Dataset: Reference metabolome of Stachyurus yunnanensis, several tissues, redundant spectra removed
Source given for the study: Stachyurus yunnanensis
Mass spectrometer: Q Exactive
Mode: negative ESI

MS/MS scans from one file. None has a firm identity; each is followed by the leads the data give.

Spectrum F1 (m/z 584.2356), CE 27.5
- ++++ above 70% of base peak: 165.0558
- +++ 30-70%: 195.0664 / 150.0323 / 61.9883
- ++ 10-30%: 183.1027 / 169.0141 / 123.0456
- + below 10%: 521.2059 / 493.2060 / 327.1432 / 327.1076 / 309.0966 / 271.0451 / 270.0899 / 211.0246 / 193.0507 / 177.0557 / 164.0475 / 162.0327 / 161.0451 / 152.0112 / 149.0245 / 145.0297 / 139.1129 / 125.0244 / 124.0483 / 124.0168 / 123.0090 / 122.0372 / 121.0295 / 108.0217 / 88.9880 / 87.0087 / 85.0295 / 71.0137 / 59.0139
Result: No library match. No formula scored well. Fragments with one fitting formula: 125.0244 C6H5O3-, 123.0456 C7H7O2-, 87.0087 C3H3O3-, 59.0139 C2H3O2-.

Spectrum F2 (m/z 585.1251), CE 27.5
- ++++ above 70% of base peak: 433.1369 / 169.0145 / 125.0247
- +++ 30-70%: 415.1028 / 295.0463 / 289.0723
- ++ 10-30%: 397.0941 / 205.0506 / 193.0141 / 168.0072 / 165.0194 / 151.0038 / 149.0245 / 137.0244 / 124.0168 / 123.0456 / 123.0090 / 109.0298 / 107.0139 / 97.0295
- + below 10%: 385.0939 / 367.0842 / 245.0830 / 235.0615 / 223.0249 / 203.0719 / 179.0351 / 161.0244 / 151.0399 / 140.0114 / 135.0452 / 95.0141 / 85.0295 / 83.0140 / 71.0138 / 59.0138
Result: Best ion formula, uncertain: C28H25O14-. Estimated probability 0.84.

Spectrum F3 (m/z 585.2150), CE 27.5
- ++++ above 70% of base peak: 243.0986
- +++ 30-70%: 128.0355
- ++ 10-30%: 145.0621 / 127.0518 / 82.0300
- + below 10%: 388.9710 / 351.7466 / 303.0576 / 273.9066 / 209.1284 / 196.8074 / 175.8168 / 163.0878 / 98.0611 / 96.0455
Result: Best ion formula, uncertain: C22H37N2O16-. Estimated probability 0.88.

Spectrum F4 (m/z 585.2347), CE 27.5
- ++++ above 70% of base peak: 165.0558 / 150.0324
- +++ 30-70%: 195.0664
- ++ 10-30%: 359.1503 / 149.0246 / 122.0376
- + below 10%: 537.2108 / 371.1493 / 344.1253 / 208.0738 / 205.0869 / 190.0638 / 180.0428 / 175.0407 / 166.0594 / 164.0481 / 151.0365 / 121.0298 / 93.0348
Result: Tentatively COc1cc(C(O)C(CO)Oc2c(OC)cc(C3Oc4c(OC)cc(CCCO)cc4C3CO)cc2OC)ccc1O or a related isomer (C31H38O11, [M-H]-). Estimated probability 0.51.
Candidates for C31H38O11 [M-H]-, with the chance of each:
  COc1cc(C(O)C(CO)Oc2c(OC)cc(C3Oc4c(OC)cc(CCCO)cc4C3CO)cc2OC)ccc1O, p=28%
  none of these, p=72%

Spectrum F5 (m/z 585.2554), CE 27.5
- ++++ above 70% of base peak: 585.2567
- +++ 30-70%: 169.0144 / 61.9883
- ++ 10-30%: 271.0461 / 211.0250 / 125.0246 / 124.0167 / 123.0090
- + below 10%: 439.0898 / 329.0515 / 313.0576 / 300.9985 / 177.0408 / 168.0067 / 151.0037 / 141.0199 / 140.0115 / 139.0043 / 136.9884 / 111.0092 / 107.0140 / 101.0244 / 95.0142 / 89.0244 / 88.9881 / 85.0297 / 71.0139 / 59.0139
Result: Main product ions: 169.0144 C7H5O5-, 125.0246 C6H5O3-. Ion formula C28H41O13-; adduct and structure open. Estimated probability 0.94.

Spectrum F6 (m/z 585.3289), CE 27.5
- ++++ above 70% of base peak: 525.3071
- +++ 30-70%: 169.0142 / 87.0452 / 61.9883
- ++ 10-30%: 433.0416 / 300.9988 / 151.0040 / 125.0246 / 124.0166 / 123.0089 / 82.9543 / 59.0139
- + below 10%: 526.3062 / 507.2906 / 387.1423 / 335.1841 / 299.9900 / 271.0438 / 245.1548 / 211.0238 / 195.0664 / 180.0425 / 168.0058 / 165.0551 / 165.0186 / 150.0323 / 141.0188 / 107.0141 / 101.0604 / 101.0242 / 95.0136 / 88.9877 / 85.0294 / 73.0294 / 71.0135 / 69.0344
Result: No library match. Tentative formulas, best first: C31H45N4O7- 0.29. Precursor loses C2H4O2 to 525.3071. Fragments with one fitting formula: 125.0246 C6H5O3-, 87.0452 C4H7O2-, 71.0135 C3H3O2-, 59.0139 C2H3O2-.

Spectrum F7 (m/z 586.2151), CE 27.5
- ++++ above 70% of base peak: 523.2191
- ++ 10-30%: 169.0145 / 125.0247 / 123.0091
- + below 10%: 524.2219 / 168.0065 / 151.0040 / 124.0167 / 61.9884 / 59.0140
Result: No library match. Tentative formulas, best first: C26H36NO14- 0.79. If C26H36NO14-: fragment formulas: 169.0145 C7H5O5-, 125.0247 C6H5O3-.

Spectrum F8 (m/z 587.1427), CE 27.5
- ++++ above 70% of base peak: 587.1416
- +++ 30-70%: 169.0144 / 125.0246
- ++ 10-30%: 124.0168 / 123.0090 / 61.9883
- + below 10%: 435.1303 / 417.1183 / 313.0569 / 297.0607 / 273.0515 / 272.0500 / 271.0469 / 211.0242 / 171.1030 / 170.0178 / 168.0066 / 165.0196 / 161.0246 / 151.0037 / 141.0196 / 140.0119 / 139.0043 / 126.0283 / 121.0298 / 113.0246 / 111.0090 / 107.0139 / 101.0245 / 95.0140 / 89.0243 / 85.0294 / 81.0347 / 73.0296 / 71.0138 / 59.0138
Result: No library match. No formula scored well. Fragments with one fitting formula: 141.0196 C6H5O4-, 125.0246 C6H5O3-, 111.0090 C5H3O3-, 101.0245 C4H5O3-, 95.0140 C5H3O2-, 89.0243 C3H5O3-, 71.0138 C3H3O2-, 59.0138 C2H3O2-.
